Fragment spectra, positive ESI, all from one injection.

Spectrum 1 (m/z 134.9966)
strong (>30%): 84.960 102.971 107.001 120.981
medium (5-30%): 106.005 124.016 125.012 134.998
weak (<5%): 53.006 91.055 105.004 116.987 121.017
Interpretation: Reads as calcium adduct ion (CaC2H7O4+). Confidence 0.91. RT = 7.4 min

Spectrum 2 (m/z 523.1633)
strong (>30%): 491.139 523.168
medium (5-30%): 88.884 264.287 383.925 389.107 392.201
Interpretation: Ranked ion formulas (unconfirmed): C19H32NaO15+ (score 0.14, explains 54%). RT = 7.4 min

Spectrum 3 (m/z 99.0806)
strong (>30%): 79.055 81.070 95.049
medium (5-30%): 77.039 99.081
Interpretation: Ion C6H11O+, likely [M+H]+ of C6H10O; structure open. RT = 7.4 min

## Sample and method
Instrument: Thermo Fusion
Material: metabolite standards
Run type: standard
Study: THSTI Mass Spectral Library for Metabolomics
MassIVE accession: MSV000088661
